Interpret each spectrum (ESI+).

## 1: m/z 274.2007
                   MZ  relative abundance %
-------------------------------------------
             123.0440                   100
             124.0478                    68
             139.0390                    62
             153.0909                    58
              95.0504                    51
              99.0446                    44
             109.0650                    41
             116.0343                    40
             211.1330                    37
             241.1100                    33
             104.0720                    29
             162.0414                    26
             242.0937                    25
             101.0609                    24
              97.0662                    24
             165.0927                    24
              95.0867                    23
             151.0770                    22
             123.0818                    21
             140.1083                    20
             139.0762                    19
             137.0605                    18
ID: Best ion formula, uncertain: C14H28NO4+. This scan alone may not settle the call. Eluted at 1.7 min.

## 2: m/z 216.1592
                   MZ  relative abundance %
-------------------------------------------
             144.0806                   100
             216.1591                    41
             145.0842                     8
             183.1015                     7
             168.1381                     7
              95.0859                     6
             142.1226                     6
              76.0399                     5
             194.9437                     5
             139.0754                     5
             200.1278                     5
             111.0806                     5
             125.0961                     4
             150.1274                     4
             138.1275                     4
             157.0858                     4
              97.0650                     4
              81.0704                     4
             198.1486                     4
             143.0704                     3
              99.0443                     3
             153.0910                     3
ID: The ion is C11H22NO3+. Some main peaks are unassigned, so the spectrum may be mixed. Eluted at 1.7 min.

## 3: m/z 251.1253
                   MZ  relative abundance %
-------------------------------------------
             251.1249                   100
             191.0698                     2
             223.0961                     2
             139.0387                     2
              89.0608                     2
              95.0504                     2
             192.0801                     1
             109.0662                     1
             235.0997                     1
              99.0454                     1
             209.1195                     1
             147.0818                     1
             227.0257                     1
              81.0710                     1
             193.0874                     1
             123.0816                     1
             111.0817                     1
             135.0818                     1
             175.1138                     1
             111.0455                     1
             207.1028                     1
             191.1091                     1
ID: Best ion formula, uncertain: C12H20NaO4+. This scan alone may not settle the call. Eluted at 1.7 min.

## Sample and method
Listed for the study as a whole: Homo sapiens, environmental samples
Acquired on: Orbitrap (Q-Exactive)
Preparation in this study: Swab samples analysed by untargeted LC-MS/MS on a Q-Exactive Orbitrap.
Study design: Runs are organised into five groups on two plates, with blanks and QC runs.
Material: swab
Accession: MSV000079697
